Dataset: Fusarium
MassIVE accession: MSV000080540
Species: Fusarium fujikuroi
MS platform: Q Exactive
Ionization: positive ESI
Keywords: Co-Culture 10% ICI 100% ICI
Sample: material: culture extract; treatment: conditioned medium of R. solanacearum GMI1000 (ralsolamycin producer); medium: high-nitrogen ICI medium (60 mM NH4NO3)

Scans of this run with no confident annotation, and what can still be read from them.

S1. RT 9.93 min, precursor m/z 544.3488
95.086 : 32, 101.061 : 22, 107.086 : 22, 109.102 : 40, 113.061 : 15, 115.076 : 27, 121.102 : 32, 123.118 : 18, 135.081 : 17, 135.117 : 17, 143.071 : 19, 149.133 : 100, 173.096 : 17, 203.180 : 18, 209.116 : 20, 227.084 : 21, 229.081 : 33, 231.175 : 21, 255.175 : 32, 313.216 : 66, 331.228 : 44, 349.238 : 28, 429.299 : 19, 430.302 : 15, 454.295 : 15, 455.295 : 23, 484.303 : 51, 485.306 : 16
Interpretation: By mass alone: 149.133 C11H17+, 135.117 C10H15+, 135.081 C9H11O+, 123.118 C9H15+, 121.102 C9H13+, 115.076 C6H11O2+, 113.061 C6H9O2+, 109.102 C8H13+, 107.086 C8H11+, 101.061 C5H9O2+, 95.086 C7H11+.

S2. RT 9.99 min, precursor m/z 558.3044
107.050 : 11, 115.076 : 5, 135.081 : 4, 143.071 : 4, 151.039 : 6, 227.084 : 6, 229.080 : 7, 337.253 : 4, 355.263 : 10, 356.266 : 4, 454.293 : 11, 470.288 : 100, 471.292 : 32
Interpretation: By mass alone: 115.076 C6H11O2+, 107.050 C7H7O+.

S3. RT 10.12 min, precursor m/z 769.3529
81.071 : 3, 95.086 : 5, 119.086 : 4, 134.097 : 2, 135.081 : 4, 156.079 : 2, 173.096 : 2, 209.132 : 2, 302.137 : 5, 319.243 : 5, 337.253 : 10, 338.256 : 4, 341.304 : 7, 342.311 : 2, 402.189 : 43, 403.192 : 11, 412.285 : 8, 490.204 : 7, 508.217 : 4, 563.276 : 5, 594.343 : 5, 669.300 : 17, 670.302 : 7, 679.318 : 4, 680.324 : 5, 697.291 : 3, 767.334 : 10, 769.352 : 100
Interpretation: By mass alone: 135.081 C9H11O+, 119.086 C9H11+, 95.086 C7H11+.

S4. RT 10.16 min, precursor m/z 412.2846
76.040 : 22 = C2H6NO2+, 95.086 : 9 = C7H11+, 105.071 : 42 = C8H9+, 107.086 : 11 = C8H11+, 115.076 : 9 = C6H11O2+, 117.055 : 9 = C5H9O3+, 143.071 : 17, 147.081 : 11 = C10H11O+, 158.081 : 15 = C7H12NO3+, 159.117 : 10 = C12H15+, 199.149 : 10 = C15H19+, 201.164 : 10 = C15H21+, 209.133 : 14 = C16H17+, 211.149 : 13 = C16H19+, 213.164 : 10 = C16H21+, 215.180 : 9 = C16H23+, 225.164 : 8 = C17H21+, 227.143 : 16 = C16H19O+, 317.227 : 11 = C24H29+, 319.242 : 16 = C24H31+, 321.258 : 10 = C24H33+, 335.237 : 42 = C24H31O+, 336.241 : 9, 337.253 : 25 = C24H33O+, 339.268 : 13 = C24H35O+, 353.248 : 100 = C24H33O2+, 354.251 : 23, 412.284 : 19 = precursor
Interpretation: C26H38NO3+; most likely C26H41NO5 as [M+H-2H2O]+. No structure assigned. Estimated probability 0.84.

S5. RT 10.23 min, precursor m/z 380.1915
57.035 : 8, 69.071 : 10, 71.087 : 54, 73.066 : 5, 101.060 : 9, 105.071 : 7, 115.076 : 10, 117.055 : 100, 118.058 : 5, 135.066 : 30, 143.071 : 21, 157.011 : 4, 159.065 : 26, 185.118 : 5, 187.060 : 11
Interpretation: By mass alone: 117.055 C5H9O3+, 115.076 C6H11O2+, 105.071 C8H9+, 101.060 C5H9O2+.

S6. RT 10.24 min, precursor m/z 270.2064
81.071 : 22 = C6H9+, 83.050 : 26 = C5H7O+, 85.066 : 12 = C5H9O+, 95.086 : 19 = C7H11+, 99.045 : 16 = C5H7O2+, 101.060 : 21 = C5H9O2+, 107.086 : 11 = C8H11+, 109.065 : 11 = C7H9O+, 109.102 : 85 = C8H13+, 111.045 : 14 = C6H7O2+, 119.086 : 28 = C9H11+, 121.102 : 64 = C9H13+, 123.081 : 10 = C8H11O+, 127.076 : 52 = C7H11O2+, 127.112 : 11 = C8H15O+, 137.097 : 100 = C9H13O+, 139.112 : 13 = C9H15O+, 155.070 : 12 = C8H11O3+, 159.117 : 16 = C12H15+, 165.091 : 54, 171.066 : 12, 175.112 : 13 = C12H15O+, 175.148 : 22 = C13H19+, 179.107 : 9, 199.148 : 21 = C15H19+, 217.159 : 32 = C15H21O+, 235.169 : 61 = C15H23O2+, 236.173 : 12
Interpretation: Best ion formula, uncertain: C15H28NO3+. This ion alone may not settle the call. Estimated probability 0.84.

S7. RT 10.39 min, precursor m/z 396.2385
69.071 : 4 = C5H9+, 73.066 : 6 = C4H9O+, 81.071 : 4 = C6H9+, 86.097 : 50 = C5H12N+, 93.071 : 6 = C7H9+, 101.060 : 9 = C5H9O2+, 105.071 : 11 = C8H9+, 107.086 : 5 = C8H11+, 115.076 : 9 = C6H11O2+, 121.065 : 6 = C8H9O+, 121.102 : 4 = C9H13+, 132.102 : 46 = C6H14NO2+, 133.101 : 7 = C10H13+, 135.081 : 9 = C9H11O+, 135.117 : 16 = C10H15+, 143.071 : 17, 149.133 : 12 = C11H17+, 177.128 : 12 = C12H17O+, 185.133 : 5 = C14H17+, 213.127 : 5 = C15H17O+, 227.084 : 4, 262.216 : 10 = C17H28NO+, 297.040 : 100, 298.043 : 14, 299.055 : 6, 307.152 : 4, 325.035 : 8, 338.175 : 5
Interpretation: Best ion formula, uncertain: C21H34NO6+. Estimated probability 0.58.

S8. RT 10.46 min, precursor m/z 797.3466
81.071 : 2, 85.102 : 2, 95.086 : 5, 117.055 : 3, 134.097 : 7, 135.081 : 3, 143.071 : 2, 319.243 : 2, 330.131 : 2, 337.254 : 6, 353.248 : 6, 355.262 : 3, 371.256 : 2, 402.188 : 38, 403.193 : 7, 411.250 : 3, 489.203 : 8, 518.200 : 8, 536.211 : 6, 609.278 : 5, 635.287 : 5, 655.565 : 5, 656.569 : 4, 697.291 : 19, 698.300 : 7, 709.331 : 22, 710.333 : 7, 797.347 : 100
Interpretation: By mass alone: 135.081 C9H11O+, 134.097 C9H12N+, 117.055 C5H9O3+, 95.086 C7H11+, 85.102 C6H13+, 81.071 C6H9+.
